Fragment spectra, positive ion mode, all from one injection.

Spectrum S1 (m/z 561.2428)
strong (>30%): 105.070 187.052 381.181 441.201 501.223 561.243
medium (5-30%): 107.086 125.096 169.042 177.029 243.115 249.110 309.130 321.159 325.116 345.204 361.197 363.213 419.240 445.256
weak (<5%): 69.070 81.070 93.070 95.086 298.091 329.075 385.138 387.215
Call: Neutral losses: C2H4O2 to 501.223, C6H12O6 to 381.181. By mass alone: 125.096 C8H13O+, 107.086 C8H11+, 105.070 C8H9+, 95.086 C7H11+, 93.070 C7H9+. No confident formula. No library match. Elutes at 4.8 min.

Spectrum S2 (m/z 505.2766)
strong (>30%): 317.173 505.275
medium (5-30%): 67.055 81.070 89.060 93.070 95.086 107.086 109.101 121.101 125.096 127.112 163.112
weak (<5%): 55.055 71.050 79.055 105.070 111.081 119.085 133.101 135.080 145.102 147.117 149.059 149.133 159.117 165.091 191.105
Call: Likely formula C26H42O8 ([M+Na]+, ion C26H42NaO8+). A better scan would help confirm this. Estimated probability 0.87. Elutes at 4.7 min.

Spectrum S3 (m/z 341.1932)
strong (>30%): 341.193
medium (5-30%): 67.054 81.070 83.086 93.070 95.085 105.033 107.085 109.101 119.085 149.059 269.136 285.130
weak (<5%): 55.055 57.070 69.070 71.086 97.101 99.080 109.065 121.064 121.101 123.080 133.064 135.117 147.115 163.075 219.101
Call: Neutral losses: C4H8 to 285.130. Ion formula probably C16H30NaO6+. A better scan would help confirm this. Estimated probability 0.71. Elutes at 4.8 min.

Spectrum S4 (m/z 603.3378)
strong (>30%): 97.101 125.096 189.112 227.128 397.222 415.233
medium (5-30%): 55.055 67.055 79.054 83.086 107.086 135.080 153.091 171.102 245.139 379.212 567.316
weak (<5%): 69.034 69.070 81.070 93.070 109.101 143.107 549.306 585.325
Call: Ion formula probably C30H51O12+. Elutes at 4.7 min.

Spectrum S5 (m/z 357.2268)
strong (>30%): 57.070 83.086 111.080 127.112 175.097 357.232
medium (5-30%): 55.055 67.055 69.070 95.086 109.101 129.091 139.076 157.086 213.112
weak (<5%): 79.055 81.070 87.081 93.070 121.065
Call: Ion formula probably C19H33O6+. Estimated probability 0.69. Elutes at 4.8 min.

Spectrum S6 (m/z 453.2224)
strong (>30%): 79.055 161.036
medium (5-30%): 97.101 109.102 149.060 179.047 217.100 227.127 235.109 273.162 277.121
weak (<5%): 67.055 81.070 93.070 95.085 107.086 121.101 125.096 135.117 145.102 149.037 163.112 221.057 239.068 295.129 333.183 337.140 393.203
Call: By mass alone: 109.102 C8H13+, 97.101 C7H13+, 79.055 C6H7+. No confident formula. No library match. Elutes at 4.6 min.

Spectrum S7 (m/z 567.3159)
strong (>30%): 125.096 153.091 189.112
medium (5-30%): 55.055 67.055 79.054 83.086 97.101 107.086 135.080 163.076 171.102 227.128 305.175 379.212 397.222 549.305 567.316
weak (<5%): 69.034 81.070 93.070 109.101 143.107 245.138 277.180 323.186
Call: Ion formula probably C30H47O10+. This ion alone may not settle the call. Estimated probability 0.84. Elutes at 4.7 min.

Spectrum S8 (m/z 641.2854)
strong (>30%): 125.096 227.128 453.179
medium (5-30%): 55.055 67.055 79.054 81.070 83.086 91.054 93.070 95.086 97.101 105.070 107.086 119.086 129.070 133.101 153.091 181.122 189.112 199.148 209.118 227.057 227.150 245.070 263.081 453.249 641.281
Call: By mass alone: 125.096 C8H13O+, 107.086 C8H11+, 97.101 C7H13+, 67.055 C5H7+, 55.055 C4H7+. Candidate ion formulas, none certain: C29H45N4O10S+ 0.11. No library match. Elutes at 4.7 min.

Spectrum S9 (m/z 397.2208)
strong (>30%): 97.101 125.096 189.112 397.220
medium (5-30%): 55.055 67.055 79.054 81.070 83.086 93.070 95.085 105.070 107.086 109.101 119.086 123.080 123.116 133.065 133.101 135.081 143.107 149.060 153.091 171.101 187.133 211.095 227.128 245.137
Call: By mass alone: 125.096 C8H13O+, 119.086 C9H11+, 109.101 C8H13+, 97.101 C7H13+, 67.055 C5H7+. No confident formula. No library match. Elutes at 4.7 min.

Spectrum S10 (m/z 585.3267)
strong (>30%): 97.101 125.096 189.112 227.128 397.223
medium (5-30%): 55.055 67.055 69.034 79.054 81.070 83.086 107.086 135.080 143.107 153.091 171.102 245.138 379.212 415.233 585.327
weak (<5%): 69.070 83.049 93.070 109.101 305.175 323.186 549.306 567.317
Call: Ion formula probably C30H49O11+. Estimated probability 0.88. Elutes at 4.7 min.

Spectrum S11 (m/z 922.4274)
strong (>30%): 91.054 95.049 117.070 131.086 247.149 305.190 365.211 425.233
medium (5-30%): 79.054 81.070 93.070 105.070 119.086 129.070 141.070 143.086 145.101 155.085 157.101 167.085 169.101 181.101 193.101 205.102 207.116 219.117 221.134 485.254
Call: By mass alone: 169.101 C13H13+, 131.086 C10H11+, 117.070 C9H9+, 95.049 C6H7O+, 91.054 C7H7+. No confident formula. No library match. Elutes at 4.7 min.

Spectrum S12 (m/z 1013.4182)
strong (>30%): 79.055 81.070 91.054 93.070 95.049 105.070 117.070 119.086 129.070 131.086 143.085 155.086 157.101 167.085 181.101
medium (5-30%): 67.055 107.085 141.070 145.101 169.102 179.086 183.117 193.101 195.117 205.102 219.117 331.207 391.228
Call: By mass alone: 143.085 C11H11+, 131.086 C10H11+, 129.070 C10H9+, 117.070 C9H9+, 91.054 C7H7+. No confident formula. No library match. Elutes at 4.8 min.

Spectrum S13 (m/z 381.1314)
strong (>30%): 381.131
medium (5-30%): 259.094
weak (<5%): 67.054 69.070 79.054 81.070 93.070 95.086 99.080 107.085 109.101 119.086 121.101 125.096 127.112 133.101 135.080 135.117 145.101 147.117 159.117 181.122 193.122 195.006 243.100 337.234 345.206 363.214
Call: Likely formula C20H22O6 ([M+Na]+, ion C20H22NaO6+). Estimated probability 0.76. Elutes at 4.7 min.

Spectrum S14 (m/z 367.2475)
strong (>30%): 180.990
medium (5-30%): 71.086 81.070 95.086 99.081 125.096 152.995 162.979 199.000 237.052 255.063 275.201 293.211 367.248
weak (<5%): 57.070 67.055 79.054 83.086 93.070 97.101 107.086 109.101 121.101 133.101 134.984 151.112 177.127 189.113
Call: By mass alone: 125.096 C8H13O+, 99.081 C6H11O+, 95.086 C7H11+, 81.070 C6H9+, 71.086 C5H11+. No confident formula. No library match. Elutes at 4.8 min.

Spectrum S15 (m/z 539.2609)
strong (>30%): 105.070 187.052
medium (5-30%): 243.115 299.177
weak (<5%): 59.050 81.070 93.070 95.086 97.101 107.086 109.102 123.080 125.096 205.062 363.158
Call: By mass alone: 105.070 C8H9+. Candidate ion formulas, none certain: C29H40NaO8+ 0.20. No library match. Elutes at 4.8 min.

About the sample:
Organism or sample type: Homo sapiens
Mass spectrometer: Q Exactive
Preparation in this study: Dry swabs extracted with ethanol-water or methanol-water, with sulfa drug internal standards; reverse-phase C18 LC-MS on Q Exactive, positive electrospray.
This injection: method: C18 reverse phase, positive ESI, Q Exactive; time: day 19; treatment: bacteriophage therapy with antibiotics; clinical group: Staphylococcus aureus device infection; extract: methanol-water (4:1); material: saliva swab
Project: Bacteriophage
Keywords: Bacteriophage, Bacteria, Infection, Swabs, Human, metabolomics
